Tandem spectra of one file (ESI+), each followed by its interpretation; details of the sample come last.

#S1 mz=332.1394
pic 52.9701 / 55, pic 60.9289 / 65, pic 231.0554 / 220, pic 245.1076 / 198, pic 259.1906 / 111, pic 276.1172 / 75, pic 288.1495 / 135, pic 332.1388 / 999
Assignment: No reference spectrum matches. Candidate ion formulas, none certain: C20H18N3O2+ (score 0.42, explains 54%). Losses from the precursor: CO2 to 288.1495. It comes off at 8.5 min.

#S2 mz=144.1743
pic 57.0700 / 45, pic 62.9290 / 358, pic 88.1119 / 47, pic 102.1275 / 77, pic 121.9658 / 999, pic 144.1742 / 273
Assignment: Tentative composition C9H22N+. Some main peaks are unassigned, so the spectrum may be mixed. It comes off at 8.5 min.

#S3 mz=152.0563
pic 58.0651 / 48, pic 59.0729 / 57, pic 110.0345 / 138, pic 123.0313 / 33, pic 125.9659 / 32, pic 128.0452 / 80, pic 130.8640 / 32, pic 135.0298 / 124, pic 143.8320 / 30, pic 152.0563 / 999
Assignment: The ion is C5H6N5O+. It comes off at 8.5 min.

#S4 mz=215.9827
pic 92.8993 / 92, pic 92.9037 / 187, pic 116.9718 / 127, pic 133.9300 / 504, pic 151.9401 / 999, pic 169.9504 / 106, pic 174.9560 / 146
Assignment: Reads as inorganic or metal-containing ion. It comes off at 8.5 min.

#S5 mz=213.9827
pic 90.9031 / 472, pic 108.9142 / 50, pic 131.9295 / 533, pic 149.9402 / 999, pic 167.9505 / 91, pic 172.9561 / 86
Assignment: Reads as inorganic or metal-containing ion. It comes off at 8.5 min.

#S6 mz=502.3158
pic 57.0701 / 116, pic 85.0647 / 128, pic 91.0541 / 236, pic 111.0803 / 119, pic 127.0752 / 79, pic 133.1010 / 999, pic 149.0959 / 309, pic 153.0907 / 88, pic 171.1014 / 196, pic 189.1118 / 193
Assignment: [M+NH4]+ of C29H40O6, probably CCCc1ccc(C2OC(C(O)CO)C3OC(c4ccc(CCC)cc4)OC(CCC)C3O2)cc1. It comes off at 8.5 min.
Ranked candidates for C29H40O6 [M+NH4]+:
  CCCc1ccc(C2OC(C(O)CO)C3OC(c4ccc(CCC)cc4)OC(CCC)C3O2)cc1 (80%)
  something else (20%)
Fragment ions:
  57.0701 C4H9+
  85.0647 C5H9O+
  91.0541 C7H7+ benzyl/tropylium
  111.0803 C7H11O+
  127.0752 C7H11O2+
  133.1010 C10H13+
  149.0959 C10H13O+
  153.0907 C9H13O2+
  171.1014 C9H15O3+
  189.1118 C9H17O4+

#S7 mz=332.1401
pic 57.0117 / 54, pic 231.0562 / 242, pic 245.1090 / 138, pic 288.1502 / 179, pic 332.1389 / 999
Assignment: Tentative composition C17H19FN3O3+. It comes off at 8.5 min.
Fragment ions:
  231.0562 C12H8FN2O2+ (C5H11NO lost)
  245.1090 C14H14FN2O+ (C3H5NO2 lost)
  288.1502 C16H19FN3O+ (CO2 lost)
  332.1389 C17H19FN3O3+ precursor

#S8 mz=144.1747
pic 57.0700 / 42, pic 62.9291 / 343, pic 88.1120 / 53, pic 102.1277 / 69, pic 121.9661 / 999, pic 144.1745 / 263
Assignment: Tentative composition C9H22N+. Some main peaks are unassigned, so the spectrum may be mixed. It comes off at 8.5 min.

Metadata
Organism: Mus musculus
Instrument: Q Exactive
Material: feces
Method: Q Exactive
Strain: C57BL/6J
Dataset: Hyperglycemic Gut Antibiotic Resilience
Keywords: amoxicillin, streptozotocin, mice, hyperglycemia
